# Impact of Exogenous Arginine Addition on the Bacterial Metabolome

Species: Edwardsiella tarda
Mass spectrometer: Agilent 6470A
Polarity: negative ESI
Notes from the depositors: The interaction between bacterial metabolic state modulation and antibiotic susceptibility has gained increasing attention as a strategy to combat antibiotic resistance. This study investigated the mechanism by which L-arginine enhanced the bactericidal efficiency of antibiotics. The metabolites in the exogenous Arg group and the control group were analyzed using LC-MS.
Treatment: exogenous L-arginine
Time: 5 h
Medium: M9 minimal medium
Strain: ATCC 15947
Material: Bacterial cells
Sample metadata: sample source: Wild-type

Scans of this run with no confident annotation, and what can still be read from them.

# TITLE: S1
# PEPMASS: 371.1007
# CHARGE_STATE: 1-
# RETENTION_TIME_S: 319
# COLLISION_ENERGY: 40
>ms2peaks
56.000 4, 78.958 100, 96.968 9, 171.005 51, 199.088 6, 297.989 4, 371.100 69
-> Tentative formulas, best first: C15H20N2O7P- 0.23.

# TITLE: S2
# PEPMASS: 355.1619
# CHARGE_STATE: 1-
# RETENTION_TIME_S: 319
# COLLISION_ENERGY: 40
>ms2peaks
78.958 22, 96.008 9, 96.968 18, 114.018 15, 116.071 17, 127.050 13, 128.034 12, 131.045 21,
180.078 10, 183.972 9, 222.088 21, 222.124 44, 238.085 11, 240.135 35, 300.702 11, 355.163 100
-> Best ion formula, uncertain: C15H23N4O6-. (p = 0.53).
Chance of each structure for C15H24N4O6 [M-H]-: Valopicitabine, CC(C)C(N)C(=O)OC1C(CO)OC(n2ccc(=N)nc2O)C1(C)O, p=0.26; none of these, p=0.74
Peak formulas, by exact mass: 96.008 = C4H2NO2-; 114.018 = C4H4NO3-; 116.071 = C5H10NO2-; 127.050 = C5H7N2O2-; 128.034 = C5H6NO3-; 131.045 = C4H7N2O3-; 180.078 = C8H10N3O2- loss of C7H13NO4; 222.088 = C10H12N3O3- loss of C5H11NO3; 222.124 = C11H16N3O2- loss of C4H7NO4; 240.135 = C11H18N3O3- loss of C4H5NO3; 355.163 = C15H23N4O6- precursor

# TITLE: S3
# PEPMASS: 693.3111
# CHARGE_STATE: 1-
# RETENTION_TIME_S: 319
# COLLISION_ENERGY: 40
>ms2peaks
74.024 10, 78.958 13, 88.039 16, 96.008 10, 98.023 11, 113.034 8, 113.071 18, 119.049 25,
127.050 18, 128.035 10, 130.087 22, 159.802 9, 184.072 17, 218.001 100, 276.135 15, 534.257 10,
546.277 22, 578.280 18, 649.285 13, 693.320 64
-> No confident match or formula.

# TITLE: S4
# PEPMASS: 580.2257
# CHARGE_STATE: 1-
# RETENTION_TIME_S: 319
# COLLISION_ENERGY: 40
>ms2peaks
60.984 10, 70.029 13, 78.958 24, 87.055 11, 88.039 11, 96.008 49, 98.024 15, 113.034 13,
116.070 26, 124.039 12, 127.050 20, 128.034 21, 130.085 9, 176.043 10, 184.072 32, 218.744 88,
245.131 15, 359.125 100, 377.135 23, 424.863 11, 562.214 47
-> Neutral losses: H2O to 562.214.

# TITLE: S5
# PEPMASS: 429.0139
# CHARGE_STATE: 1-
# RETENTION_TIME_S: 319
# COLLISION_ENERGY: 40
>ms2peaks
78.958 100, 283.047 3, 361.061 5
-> Reads as inorganic or metal-containing ion. (p = 0.80)

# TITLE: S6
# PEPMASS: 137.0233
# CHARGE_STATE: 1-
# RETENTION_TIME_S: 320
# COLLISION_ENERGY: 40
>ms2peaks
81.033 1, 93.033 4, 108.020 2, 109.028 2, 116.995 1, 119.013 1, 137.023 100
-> [M-H]- of C7H6O3; a weak lead is 3,4-Dihydroxybenzaldehyde, O=Cc1ccc(O)c(O)c1 or something close to it. (p = 0.57).
Chance of each structure for C7H6O3 [M-H]-: 3,4-Dihydroxybenzaldehyde, O=Cc1ccc(O)c(O)c1, p=0.38; 4,5-dihydroxycyclohepta-2,4,6-trien-1-one, O=c1ccc(O)c(O)cc1, p=0.07; 2,3-Dihydroxybenzaldehyde, O=Cc1cccc(O)c1O, p=0.07; 3,4-dihydroxycyclohepta-2,4,6-trien-1-one, O=c1cccc(O)c(O)c1, p=0.06; 3H-1,2-benzodioxol-7-ol, Oc1cccc2c1OOC2, p=0.04; none of these, p=0.38
Peak formulas, by exact mass: 81.033 = C5H5O- loss of C2O2; 93.033 = C6H5O- loss of CO2; 109.028 = C6H5O2- loss of CO; 137.023 = C7H5O3- precursor

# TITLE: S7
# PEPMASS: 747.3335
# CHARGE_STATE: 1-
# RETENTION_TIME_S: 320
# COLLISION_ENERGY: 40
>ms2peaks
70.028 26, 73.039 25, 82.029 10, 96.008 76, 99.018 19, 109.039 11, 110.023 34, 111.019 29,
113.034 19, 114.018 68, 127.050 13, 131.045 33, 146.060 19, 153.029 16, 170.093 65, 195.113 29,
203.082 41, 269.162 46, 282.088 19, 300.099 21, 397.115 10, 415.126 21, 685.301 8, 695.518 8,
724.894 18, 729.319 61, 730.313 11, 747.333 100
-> Neutral losses: H2O to 729.319.

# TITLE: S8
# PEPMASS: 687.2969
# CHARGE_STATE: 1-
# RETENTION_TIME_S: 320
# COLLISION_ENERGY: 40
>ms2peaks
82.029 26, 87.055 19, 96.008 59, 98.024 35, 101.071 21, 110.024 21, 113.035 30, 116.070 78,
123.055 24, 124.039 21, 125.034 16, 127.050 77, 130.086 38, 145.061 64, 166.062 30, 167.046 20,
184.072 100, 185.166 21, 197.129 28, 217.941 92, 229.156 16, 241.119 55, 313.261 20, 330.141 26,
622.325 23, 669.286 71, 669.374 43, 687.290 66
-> Neutral losses: H2O to 669.286. Tentative formulas, best first: C31H47N2O15- 0.15. The spectrum may be mixed.

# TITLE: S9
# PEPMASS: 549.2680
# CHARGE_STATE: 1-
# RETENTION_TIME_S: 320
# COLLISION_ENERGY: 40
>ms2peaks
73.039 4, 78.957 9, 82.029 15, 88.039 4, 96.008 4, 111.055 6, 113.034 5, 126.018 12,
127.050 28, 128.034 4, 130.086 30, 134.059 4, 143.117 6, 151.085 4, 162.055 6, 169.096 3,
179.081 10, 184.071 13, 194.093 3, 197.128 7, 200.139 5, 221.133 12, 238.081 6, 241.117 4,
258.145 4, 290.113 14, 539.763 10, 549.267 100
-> No confident match or formula.

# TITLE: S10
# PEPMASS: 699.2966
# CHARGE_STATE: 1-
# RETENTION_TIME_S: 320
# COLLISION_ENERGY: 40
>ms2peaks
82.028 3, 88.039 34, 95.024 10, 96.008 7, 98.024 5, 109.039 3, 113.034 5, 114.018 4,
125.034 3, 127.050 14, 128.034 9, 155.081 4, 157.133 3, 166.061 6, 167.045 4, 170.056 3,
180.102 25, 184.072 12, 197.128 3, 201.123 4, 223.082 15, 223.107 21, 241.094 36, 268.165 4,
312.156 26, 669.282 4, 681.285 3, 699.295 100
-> Neutral losses: CH2O to 669.282.

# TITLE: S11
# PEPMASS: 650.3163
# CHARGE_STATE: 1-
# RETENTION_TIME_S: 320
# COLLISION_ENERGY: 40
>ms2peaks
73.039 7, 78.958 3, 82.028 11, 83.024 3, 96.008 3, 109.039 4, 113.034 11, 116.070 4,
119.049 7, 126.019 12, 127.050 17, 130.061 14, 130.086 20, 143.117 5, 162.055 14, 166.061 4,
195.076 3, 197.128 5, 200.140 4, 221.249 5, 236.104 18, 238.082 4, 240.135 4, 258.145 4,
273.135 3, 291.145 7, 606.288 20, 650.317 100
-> No annotation.

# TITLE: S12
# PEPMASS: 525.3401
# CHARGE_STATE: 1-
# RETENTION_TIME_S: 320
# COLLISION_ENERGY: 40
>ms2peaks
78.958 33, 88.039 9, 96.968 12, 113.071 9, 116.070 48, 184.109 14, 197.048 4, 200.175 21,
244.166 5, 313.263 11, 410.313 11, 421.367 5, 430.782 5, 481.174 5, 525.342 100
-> Unknown.

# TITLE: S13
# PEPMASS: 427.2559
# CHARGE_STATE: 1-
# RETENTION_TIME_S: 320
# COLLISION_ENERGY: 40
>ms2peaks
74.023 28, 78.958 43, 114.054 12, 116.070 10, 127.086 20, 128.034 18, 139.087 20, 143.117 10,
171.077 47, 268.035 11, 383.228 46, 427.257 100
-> No confident match or formula.

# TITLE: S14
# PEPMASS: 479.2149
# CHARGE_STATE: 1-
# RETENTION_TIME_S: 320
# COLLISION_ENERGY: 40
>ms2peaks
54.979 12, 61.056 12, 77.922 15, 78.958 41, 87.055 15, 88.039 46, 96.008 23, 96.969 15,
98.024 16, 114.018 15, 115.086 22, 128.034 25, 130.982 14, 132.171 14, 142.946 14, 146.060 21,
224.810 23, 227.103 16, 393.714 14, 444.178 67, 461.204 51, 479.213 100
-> Neutral losses: H2O to 461.204, H2O + NH3 to 444.178.

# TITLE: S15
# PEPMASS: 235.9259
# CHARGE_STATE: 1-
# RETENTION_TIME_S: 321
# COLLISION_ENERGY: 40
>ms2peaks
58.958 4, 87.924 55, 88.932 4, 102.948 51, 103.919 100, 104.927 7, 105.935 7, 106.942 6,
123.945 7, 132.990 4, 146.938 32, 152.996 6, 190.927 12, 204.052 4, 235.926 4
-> Reads as inorganic or metal-containing ion. (p = 0.80)
